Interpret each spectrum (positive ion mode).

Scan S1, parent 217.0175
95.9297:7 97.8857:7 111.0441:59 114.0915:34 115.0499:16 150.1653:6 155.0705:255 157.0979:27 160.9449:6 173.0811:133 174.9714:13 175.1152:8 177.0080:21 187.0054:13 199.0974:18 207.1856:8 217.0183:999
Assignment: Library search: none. Formula: undetermined. By mass alone: 111.0441 C6H7O2+. tR 2653 s.

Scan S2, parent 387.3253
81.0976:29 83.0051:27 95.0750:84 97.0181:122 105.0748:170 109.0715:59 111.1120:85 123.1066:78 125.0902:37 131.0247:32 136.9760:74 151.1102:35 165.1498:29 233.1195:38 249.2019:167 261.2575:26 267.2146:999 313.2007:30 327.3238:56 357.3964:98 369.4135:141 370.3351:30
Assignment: Composition C26H43O2+; not identified further. A better scan would help confirm this. Some main peaks are unassigned, so the spectrum may be mixed. tR 2657 s.

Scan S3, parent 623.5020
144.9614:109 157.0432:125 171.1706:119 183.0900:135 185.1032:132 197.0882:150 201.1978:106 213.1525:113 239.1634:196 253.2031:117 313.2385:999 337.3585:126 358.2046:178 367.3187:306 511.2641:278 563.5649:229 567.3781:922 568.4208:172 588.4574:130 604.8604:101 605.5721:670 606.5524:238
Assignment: Composition C41H67O4+; not identified further. A better scan would help confirm this. Some main peaks are unassigned, so the spectrum may be mixed. tR 2646 s.

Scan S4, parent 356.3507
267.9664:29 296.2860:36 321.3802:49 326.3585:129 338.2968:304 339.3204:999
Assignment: Tentative composition C22H46NO2+. tR 2698 s.

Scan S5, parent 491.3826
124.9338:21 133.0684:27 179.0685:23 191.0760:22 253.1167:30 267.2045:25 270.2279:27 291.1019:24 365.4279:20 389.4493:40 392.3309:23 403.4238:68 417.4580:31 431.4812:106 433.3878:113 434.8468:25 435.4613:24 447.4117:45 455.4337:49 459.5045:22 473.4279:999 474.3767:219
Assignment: Tentative composition C29H51N2O4+. A better scan would help confirm this. Some main peaks are unassigned, so the spectrum may be mixed. tR 2694 s.

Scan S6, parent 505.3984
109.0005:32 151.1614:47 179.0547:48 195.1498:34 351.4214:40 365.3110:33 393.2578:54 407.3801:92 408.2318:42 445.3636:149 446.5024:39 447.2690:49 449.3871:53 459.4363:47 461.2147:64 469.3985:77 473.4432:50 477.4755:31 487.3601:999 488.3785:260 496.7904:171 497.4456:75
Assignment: Tentative composition C30H53N2O4+. A better scan would help confirm this. tR 2614 s.

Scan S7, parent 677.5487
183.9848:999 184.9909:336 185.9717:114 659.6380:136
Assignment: Likely inorganic or metal-containing ion. (p = 0.80). tR 2651 s.

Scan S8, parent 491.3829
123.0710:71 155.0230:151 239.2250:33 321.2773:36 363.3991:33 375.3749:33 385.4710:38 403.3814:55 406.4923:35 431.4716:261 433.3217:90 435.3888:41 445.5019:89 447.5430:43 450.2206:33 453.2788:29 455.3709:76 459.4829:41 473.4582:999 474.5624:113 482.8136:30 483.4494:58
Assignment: Tentative composition C29H51N2O4+. A better scan would help confirm this. Some main peaks are unassigned, so the spectrum may be mixed. tR 2625 s.

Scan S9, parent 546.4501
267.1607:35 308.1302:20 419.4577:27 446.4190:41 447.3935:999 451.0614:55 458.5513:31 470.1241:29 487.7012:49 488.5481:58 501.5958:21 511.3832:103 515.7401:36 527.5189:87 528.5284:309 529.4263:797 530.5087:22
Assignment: Tentative composition C34H60NO4+. tR 2680 s.

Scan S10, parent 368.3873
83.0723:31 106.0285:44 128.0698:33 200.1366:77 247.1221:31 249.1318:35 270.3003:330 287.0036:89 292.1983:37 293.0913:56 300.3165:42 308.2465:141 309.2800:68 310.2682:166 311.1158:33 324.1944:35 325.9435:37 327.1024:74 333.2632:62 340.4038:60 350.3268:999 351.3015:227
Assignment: Tentative composition C24H50NO+. A better scan would help confirm this. tR 2627 s.

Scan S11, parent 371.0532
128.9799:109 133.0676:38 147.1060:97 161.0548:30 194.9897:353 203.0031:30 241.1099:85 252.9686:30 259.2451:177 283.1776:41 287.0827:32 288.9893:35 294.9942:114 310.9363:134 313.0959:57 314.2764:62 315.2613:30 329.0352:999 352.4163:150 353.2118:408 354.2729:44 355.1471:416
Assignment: Likely metal adduct ion. A better scan would help confirm this. (p = 0.76). tR 2638 s.

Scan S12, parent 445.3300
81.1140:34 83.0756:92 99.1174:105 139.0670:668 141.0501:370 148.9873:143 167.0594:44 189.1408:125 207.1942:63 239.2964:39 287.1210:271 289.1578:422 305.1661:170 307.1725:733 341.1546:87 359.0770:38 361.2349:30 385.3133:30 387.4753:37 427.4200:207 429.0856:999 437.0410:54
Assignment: Tentative composition C28H45O4+. A better scan would help confirm this. Some main peaks are unassigned, so the spectrum may be mixed. tR 2620 s.

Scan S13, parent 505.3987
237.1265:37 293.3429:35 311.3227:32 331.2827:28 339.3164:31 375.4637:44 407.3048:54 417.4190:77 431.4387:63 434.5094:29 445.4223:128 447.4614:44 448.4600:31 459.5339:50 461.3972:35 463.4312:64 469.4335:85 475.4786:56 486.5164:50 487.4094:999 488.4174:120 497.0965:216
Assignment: Tentative composition C30H53N2O4+. A better scan would help confirm this. Some main peaks are unassigned, so the spectrum may be mixed. tR 2667 s.

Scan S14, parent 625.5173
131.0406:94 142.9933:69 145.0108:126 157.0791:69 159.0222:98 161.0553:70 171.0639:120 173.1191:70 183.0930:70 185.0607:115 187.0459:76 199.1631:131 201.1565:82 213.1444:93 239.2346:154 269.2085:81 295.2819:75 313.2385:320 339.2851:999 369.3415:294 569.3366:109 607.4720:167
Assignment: Tentative composition C41H69O4+. A better scan would help confirm this. Some main peaks are unassigned, so the spectrum may be mixed. tR 2711 s.

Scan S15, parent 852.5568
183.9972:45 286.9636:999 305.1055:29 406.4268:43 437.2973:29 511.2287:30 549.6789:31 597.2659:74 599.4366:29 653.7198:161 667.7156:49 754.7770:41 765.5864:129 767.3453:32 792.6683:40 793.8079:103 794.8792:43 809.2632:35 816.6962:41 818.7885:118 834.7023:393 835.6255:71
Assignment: Tentative composition C43H83NO13P+. Another ion of the same compound would help confirm this. tR 2621 s.

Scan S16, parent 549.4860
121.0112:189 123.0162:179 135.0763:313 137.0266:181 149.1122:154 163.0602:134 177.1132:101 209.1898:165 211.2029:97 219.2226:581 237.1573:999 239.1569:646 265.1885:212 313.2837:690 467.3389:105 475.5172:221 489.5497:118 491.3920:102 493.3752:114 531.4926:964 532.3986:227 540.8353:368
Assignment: Composition C35H65O4+; not identified further. A better scan would help confirm this. Some main peaks are unassigned, so the spectrum may be mixed. tR 2636 s.

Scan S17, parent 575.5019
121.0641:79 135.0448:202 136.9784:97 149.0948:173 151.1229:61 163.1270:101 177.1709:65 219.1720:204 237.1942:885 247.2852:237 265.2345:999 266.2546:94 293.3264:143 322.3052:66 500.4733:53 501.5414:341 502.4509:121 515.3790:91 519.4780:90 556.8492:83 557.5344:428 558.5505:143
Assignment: Tentative composition C37H67O4+. A better scan would help confirm this. Some main peaks are unassigned, so the spectrum may be mixed. tR 2617 s.

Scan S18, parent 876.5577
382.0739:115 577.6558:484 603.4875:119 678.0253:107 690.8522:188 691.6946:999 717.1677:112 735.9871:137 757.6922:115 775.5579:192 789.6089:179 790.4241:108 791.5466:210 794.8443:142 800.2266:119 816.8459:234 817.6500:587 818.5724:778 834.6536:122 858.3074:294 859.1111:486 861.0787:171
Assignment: Tentative composition C45H83NO13P+. Some main peaks are unassigned, so the spectrum may be mixed. tR 2670 s.

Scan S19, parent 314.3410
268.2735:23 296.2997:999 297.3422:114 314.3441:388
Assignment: Tentative composition C20H44NO+. A better scan would help confirm this. Some main peaks are unassigned, so the spectrum may be mixed. tR 2616 s.

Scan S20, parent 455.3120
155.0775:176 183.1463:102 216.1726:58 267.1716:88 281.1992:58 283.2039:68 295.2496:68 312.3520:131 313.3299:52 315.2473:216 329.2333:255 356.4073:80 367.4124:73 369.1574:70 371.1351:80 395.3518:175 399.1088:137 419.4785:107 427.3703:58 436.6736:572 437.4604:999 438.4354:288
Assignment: Tentative composition C27H44NaO4+. Another ion of the same compound would help confirm this. tR 2696 s.

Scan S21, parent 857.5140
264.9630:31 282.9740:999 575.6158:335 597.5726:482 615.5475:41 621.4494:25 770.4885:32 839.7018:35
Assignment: Tentative composition C43H79NaO13P+. A better scan would help confirm this. tR 2656 s.

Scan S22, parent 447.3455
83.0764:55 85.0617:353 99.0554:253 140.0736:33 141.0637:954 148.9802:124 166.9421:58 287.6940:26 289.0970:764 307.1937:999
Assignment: Tentative composition C28H47O4+. Some main peaks are unassigned, so the spectrum may be mixed. tR 2708 s.

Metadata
Species: Homo sapiens
Mass spectrometer: LTQ Orbitrap Velos
Treatment: icMERS-CoV infection
Material: Calu-3 2B4 cells
Time: 0 hours
Method: lipidomics, positive mode
Title: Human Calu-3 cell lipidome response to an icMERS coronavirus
